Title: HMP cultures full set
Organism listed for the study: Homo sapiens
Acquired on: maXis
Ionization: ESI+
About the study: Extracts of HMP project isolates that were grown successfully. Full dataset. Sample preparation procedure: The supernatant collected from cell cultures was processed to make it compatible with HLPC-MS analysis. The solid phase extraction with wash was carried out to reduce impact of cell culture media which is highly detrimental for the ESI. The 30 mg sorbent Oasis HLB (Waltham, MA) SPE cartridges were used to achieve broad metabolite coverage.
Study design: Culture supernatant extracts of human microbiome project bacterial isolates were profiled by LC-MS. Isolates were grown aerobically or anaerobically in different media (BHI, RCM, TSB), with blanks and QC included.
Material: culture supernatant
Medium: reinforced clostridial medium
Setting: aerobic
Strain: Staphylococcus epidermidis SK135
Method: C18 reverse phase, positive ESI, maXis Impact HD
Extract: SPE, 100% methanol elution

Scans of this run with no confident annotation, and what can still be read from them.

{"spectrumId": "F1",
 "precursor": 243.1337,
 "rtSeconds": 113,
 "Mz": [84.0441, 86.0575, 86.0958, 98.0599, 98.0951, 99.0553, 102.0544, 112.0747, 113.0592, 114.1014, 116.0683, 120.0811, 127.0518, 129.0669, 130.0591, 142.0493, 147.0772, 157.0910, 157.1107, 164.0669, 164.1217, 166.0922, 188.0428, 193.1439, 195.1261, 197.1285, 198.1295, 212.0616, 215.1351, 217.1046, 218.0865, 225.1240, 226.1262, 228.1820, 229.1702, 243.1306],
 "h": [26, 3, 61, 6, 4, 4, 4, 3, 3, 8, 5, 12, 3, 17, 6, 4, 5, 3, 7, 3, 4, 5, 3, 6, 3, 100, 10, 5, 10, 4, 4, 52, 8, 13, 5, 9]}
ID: C11H19N2O4+; most likely C11H18N2O4 as [M+H]+. No structure assigned. A better scan would help confirm this. Confidence 0.77.
Ranked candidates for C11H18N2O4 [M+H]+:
- PyroglutamylIsoleucine, CCC(C)C(NC(=O)C1CCC(=O)N1)C(=O)O: 0.06
- Pyroglutamylleucine, CC(C)CC(NC(=O)C1CCC(=O)N1)C(=O)O: 0.05
- none of these: 0.89
Assigned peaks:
- 84.0441 C4H6NO+ (loss of C7H13NO3)
- 86.0958 C5H12N+ (loss of C6H7NO4)
- 98.0599 C5H8NO+ (loss of C6H11NO3)
- 102.0544 C4H8NO2+ (loss of C7H11NO2)
- 197.1285 C10H17N2O2+ (loss of CH2O2)
- 225.1240 C11H17N2O3+ (loss of H2O)
- 243.1306 C11H19N2O4+ (precursor)

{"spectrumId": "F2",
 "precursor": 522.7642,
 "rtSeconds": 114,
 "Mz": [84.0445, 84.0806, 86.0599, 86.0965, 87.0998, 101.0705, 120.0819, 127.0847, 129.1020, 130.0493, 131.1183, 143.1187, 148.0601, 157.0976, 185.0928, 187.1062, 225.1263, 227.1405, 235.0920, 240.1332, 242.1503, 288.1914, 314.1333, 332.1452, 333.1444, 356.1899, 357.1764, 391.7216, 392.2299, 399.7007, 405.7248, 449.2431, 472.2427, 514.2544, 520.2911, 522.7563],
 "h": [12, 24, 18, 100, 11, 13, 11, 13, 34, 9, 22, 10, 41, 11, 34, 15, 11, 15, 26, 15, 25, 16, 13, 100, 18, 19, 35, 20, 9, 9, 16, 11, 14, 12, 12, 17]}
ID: By mass alone: 131.1183 C6H15N2O+, 130.0493 C5H8NO3+, 101.0705 C4H9N2O+, 86.0965 C5H12N+, 86.0599 C4H8NO+, 84.0806 C5H10N+, 84.0445 C4H6NO+. Commonly read as 86.0965 (leucine or isoleucine immonium), 84.0806 (lysine or pipecolate immonium), though other structures fit. No formula scored well. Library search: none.

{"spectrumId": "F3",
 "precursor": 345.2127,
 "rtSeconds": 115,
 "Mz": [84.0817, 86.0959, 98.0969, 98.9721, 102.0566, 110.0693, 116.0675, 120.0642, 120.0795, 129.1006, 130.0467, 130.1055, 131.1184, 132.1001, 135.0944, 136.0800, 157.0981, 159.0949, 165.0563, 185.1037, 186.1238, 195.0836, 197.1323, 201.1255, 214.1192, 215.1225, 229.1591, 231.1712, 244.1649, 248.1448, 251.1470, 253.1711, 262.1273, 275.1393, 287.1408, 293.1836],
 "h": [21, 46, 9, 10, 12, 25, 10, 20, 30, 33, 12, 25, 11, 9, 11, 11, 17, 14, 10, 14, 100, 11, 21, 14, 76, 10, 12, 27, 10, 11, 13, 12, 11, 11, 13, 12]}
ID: Ion formula probably C15H29N4O5+. A better scan would help confirm this. Confidence 0.80.
Assigned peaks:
- 84.0817 C5H10N+
- 86.0959 C5H12N+
- 98.0969 C6H12N+
- 120.0642 C4H10NO3+
- 131.1184 C6H15N2O+
- 165.0563 C12H7N+•
- 186.1238 C8H16N3O2+ (loss of C7H13NO3)
- 231.1712 C11H23N2O3+ (loss of C4H6N2O2)
- 244.1649 C11H22N3O3+ (loss of C4H7NO2)

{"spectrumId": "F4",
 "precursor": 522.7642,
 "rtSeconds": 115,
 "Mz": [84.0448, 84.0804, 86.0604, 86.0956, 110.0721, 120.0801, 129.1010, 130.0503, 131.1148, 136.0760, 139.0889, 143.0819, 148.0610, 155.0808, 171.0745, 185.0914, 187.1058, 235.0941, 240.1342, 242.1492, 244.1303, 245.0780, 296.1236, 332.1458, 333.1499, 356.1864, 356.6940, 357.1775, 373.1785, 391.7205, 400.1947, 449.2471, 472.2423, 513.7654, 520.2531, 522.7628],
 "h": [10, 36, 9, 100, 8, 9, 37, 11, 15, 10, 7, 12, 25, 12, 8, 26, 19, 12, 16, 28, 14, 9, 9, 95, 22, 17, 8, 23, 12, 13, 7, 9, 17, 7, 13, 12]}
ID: By mass alone: 136.0760 C8H10NO+, 86.0956 C5H12N+, 86.0604 C4H8NO+, 84.0804 C5H10N+, 84.0448 C4H6NO+. Commonly read as 86.0956 (leucine or isoleucine immonium), 84.0804 (lysine or pipecolate immonium), though other structures fit. No formula scored well. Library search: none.

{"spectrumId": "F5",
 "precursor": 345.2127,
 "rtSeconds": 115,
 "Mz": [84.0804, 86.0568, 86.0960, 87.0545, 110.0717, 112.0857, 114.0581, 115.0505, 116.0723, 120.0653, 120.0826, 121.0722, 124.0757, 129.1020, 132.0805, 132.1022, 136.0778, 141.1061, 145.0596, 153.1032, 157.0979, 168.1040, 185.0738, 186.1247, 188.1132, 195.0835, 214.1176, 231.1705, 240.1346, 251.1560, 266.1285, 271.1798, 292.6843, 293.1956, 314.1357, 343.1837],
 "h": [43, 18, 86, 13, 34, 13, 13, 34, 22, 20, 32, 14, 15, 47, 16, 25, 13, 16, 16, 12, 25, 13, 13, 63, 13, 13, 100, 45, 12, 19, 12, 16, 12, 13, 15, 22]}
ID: Ion formula probably C15H29N4O5+. Confidence 0.64.
Ranked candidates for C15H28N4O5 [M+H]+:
- Asn-Val-Leu, CC(C)CC(NC(=O)C(NC(=O)C(N)CC(N)=O)C(C)C)C(=O)O: 0.08
- Asn-Val-Ile, CCC(C)C(NC(=O)C(NC(=O)C(N)CC(N)=O)C(C)C)C(=O)O: 0.06
- CCC(C)C(NC(=O)C(NC(=O)CNC(=O)CN)C(C)C)C(=O)O (in silico): 0.04
- none of these: 0.82
Assigned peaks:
- 84.0804 C5H10N+
- 86.0960 C5H12N+
- 87.0545 C3H7N2O+
- 110.0717 C5H8N3+
- 112.0857 C5H10N3+
- 115.0505 C4H7N2O2+
- 124.0757 C7H10NO+
- 132.0805 C9H10N+
- 132.1022 C6H14NO2+
- 145.0596 C5H9N2O3+
- 214.1176 C9H16N3O3+ (loss of C6H13NO2)
- 231.1705 C11H23N2O3+ (loss of C4H6N2O2)

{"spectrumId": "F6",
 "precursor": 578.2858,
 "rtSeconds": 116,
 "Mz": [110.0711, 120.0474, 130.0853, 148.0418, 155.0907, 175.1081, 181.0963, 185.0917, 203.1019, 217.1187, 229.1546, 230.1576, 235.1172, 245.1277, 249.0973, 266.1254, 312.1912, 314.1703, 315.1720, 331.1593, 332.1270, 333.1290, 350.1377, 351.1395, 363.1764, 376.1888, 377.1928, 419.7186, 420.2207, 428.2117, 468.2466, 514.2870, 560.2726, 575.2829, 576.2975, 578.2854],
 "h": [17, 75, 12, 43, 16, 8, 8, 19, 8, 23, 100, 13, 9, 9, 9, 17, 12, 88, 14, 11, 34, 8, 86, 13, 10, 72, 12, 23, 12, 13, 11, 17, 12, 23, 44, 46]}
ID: C24H44N5O9S+; most likely C24H43N5O9S as [M+H]+. No structure assigned. Confidence 0.84.
Ranked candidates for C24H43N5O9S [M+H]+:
- CC(C)CC(NC(=O)C1CCCN1C(=O)C(CCS(C)=O)NC(=O)C(NC(=O)C(N)C(C)O)C(C)O)C(=O)O (in silico): 0.07
- CCC(C)C(NC(=O)C1CCCN1C(=O)C(CCS(C)=O)NC(=O)C(NC(=O)C(N)C(C)O)C(C)O)C(=O)O (in silico): 0.03
- none of these: 0.90
Assigned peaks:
- 110.0711 C5H8N3+
- 120.0474 C4H10NOS+
- 130.0853 C6H12NO2+
- 148.0418 C5H10NO2S+
- 175.1081 C7H15N2O3+
- 181.0963 C9H13N2O2+
- 185.0917 C8H13N2O3+
- 203.1019 C8H15N2O4+
- 217.1187 C9H17N2O4+
- 229.1546 C11H21N2O3+
- 245.1277 C14H17N2O2+
- 312.1912 C15H26N3O4+
- 314.1703 C14H24N3O5+
- 331.1593 C13H23N4O6+
- 332.1270 C13H22N3O5S+
- 350.1377 C13H24N3O6S+
- 376.1888 C16H30N3O5S+
- 560.2726 C24H42N5O8S+ (loss of H2O)
- 578.2854 C24H44N5O9S+ (precursor)

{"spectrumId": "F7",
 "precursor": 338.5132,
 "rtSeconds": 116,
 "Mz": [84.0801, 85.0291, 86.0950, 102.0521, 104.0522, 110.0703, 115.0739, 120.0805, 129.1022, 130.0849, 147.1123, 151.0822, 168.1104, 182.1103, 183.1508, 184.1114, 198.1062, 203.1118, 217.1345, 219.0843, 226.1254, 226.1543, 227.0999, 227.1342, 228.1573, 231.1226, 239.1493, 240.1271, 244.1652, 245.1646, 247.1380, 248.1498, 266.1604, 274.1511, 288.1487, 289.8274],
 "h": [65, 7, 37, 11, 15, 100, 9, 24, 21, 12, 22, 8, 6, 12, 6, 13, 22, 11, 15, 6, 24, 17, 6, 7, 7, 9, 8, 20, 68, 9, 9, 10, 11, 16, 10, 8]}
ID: By mass alone: 86.0950 C5H12N+, 85.0291 C4H5O2+, 84.0801 C5H10N+. Commonly read as 86.0950 (leucine or isoleucine immonium), 84.0801 (lysine or pipecolate immonium), though other structures fit. No formula scored well. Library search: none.

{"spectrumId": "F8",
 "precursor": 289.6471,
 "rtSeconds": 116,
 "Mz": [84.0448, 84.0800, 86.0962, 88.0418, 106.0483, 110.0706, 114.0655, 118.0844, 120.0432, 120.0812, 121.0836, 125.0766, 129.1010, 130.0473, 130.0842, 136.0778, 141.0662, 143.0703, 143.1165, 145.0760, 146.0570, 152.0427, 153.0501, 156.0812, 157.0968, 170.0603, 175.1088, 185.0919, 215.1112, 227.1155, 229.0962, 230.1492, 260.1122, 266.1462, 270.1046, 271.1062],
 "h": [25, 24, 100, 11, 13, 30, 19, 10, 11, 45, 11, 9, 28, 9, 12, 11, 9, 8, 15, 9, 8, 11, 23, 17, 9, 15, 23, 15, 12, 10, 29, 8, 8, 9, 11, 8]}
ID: By mass alone: 86.0962 C5H12N+, 84.0800 C5H10N+, 84.0448 C4H6NO+. Commonly read as 86.0962 (leucine or isoleucine immonium), 84.0800 (lysine or pipecolate immonium), 84.0448 (glutamate or glutamine fragment), though other structures fit. No formula scored well. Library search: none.

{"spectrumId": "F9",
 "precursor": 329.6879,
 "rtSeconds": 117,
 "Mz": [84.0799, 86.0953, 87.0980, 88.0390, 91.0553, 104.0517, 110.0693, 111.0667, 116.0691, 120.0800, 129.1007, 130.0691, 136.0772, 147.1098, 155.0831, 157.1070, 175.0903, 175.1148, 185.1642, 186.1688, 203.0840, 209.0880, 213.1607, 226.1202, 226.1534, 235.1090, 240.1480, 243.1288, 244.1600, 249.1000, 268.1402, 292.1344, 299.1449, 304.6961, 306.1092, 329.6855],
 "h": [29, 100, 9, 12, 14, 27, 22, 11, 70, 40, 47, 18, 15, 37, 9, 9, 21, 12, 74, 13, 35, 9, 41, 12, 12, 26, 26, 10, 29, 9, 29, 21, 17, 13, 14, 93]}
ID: By mass alone: 116.0691 C5H10NO2+, 88.0390 C3H6NO2+, 86.0953 C5H12N+, 84.0799 C5H10N+. Commonly read as 86.0953 (leucine or isoleucine immonium), 84.0799 (lysine or pipecolate immonium), though other structures fit. No formula scored well. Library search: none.

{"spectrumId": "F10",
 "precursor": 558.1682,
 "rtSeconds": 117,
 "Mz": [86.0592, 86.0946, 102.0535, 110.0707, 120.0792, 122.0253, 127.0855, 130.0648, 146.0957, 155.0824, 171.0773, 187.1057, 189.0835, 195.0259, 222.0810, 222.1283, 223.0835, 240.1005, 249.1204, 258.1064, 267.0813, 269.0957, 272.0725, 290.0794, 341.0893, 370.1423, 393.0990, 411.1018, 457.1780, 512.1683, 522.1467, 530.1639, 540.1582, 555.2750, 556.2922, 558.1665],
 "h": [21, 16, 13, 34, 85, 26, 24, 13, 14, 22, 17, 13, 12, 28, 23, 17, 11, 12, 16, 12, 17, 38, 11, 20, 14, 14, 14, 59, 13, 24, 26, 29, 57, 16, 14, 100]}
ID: C22H32N5O8S2+; most likely C22H31N5O8S2 as [M+H]+. No structure assigned. A better scan would help confirm this. Confidence 0.80.
Assigned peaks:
- 86.0592 C4H8NO+
- 110.0707 C5H8N3+
- 127.0855 C6H11N2O+
- 130.0648 C9H8N+
- 146.0957 C10H12N+
- 171.0773 C10H9N3+•
- 222.1283 C16H16N+
- 249.1204 C9H21N4S2+
- 341.0893 C13H17N4O5S+
- 522.1467 C22H28N5O6S2+ (loss of 2 H2O)
- 540.1582 C22H30N5O7S2+ (loss of H2O)
- 558.1665 C22H32N5O8S2+ (precursor)

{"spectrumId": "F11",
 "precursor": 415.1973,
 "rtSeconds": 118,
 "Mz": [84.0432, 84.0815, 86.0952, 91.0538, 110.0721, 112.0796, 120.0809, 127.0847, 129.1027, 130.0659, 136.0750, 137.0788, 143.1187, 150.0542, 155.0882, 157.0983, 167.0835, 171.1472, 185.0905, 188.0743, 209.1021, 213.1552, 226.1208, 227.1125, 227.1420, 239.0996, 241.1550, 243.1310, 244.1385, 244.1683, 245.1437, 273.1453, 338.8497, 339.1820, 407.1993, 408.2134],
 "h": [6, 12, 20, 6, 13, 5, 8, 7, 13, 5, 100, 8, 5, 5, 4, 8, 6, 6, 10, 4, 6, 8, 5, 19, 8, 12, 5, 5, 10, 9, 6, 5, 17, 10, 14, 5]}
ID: C21H27N4O5+; most likely C21H26N4O5 as [M+H]+. No structure assigned. A better scan would help confirm this. Confidence 0.71.
Assigned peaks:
- 84.0432 C4H6NO+
- 84.0815 C5H10N+
- 86.0952 C5H12N+
- 91.0538 C7H7+
- 130.0659 C9H8N+
- 136.0750 C8H10NO+
- 150.0542 C8H8NO2+
- 185.0905 C8H13N2O3+
- 209.1021 C9H13N4O2+
- 226.1208 C15H16NO+ (loss of C6H11N3O4)
- 227.1125 C9H15N4O3+ (loss of C12H12O2)
- 227.1420 C16H19O+ (loss of C5H8N4O4)
- 241.1550 C12H21N2O3+ (loss of C9H6N2O2)
- 244.1683 C16H22NO+ (loss of C5H5N3O4)
- 273.1453 C12H21N2O5+ (loss of C9H6N2)

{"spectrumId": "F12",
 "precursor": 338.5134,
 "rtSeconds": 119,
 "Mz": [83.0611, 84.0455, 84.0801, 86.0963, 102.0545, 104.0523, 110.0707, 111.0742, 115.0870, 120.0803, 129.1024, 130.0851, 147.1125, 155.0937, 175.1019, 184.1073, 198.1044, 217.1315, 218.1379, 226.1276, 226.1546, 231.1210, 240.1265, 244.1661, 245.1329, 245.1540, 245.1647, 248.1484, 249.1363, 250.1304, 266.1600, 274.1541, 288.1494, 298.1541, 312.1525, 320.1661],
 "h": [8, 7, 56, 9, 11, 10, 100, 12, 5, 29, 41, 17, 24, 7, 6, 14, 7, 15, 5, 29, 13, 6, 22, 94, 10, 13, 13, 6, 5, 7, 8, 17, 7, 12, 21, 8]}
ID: By mass alone: 115.0870 C5H11N2O+, 102.0545 C4H8NO2+, 86.0963 C5H12N+, 84.0801 C5H10N+, 83.0611 C4H7N2+. Commonly read as 84.0801 (lysine or pipecolate immonium), though other structures fit. No formula scored well. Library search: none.

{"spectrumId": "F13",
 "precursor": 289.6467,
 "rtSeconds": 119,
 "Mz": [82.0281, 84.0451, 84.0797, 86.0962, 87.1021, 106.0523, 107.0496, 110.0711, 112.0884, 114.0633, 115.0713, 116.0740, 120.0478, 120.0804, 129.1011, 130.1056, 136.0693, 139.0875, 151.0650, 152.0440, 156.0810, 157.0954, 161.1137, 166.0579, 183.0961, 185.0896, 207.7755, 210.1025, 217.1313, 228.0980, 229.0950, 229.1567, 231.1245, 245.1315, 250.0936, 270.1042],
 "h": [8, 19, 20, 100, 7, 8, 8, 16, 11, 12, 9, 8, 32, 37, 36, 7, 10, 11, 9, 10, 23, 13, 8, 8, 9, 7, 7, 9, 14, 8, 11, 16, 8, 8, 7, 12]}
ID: By mass alone: 86.0962 C5H12N+, 84.0797 C5H10N+, 84.0451 C4H6NO+, 82.0281 C4H4NO+. Commonly read as 86.0962 (leucine or isoleucine immonium), 84.0797 (lysine or pipecolate immonium), 84.0451 (glutamate or glutamine fragment), though other structures fit. No formula scored well. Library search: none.

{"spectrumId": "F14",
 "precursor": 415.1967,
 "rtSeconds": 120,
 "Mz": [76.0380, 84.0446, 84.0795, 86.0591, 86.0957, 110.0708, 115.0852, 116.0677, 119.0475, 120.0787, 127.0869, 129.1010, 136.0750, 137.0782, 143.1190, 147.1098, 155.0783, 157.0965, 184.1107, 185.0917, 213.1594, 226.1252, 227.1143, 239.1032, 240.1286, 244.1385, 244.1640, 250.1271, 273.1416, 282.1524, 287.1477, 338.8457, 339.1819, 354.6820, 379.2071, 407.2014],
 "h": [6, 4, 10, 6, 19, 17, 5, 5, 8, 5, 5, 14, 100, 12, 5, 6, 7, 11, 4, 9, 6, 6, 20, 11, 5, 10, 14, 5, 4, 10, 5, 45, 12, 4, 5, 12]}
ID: Ion formula probably C21H27N4O5+. A better scan would help confirm this. Confidence 0.69.
Assigned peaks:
- 76.0380 C2H6NO2+
- 84.0795 C5H10N+
- 86.0591 C4H8NO+
- 86.0957 C5H12N+
- 110.0708 C5H8N3+
- 115.0852 C5H11N2O+
- 127.0869 C6H11N2O+
- 136.0750 C8H10NO+
- 157.0965 C7H13N2O2+
- 184.1107 C13H14N+
- 185.0917 C8H13N2O3+
- 213.1594 C11H21N2O2+
- 239.1032 C11H15N2O4+ (loss of C10H12N2O)
- 244.1640 C11H22N3O3+ (loss of C10H5NO2)
- 273.1416 C12H21N2O5+ (loss of C9H6N2)
- 287.1477 C15H19N4O2+ (loss of C6H8O3)

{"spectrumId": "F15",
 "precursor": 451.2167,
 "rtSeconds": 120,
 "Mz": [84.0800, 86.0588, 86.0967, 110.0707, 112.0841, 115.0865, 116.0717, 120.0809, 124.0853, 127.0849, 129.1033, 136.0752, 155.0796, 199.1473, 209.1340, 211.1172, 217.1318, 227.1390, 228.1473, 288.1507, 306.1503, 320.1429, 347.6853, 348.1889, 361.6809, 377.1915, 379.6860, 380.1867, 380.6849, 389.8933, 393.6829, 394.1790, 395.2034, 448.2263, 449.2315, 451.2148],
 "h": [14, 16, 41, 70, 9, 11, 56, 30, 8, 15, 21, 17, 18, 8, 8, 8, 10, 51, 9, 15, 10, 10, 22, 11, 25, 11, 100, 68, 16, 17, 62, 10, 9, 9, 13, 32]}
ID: By mass alone: 115.0865 C5H11N2O+, 86.0967 C5H12N+, 86.0588 C4H8NO+, 84.0800 C5H10N+. Commonly read as 86.0967 (leucine or isoleucine immonium), though other structures fit. No formula scored well. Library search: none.

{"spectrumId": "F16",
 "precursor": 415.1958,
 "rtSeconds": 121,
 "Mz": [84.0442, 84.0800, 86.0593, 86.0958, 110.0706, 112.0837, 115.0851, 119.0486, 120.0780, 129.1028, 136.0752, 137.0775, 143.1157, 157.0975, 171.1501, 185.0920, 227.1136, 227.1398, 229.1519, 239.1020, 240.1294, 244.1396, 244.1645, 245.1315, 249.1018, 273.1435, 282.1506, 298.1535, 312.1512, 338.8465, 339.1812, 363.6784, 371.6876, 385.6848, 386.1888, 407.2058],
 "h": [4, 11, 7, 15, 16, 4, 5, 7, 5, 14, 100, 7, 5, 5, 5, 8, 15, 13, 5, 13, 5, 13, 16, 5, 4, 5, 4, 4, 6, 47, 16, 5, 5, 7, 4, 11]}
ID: Ion formula probably C21H27N4O5+. A better scan would help confirm this. Confidence 0.57.
Assigned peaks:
- 84.0442 C4H6NO+
- 84.0800 C5H10N+
- 86.0593 C4H8NO+
- 86.0958 C5H12N+
- 110.0706 C5H8N3+
- 115.0851 C5H11N2O+
- 119.0486 C8H7O+
- 136.0752 C8H10NO+
- 157.0975 C7H13N2O2+
- 185.0920 C8H13N2O3+
- 227.1136 C9H15N4O3+ (loss of C12H12O2)
- 227.1398 C11H19N2O3+ (loss of C10H8N2O2)
- 239.1020 C11H15N2O4+ (loss of C10H12N2O)
- 244.1645 C11H22N3O3+ (loss of C10H5NO2)
- 245.1315 C19H17+ (loss of C2H10N4O5)
- 249.1018 C16H13N2O+ (loss of C5H14N2O4)
- 273.1435 C12H21N2O5+ (loss of C9H6N2)
- 298.1535 C17H20N3O2+ (loss of C4H7NO3)
- 339.1812 C19H23N4O2+ (loss of C2H4O3)
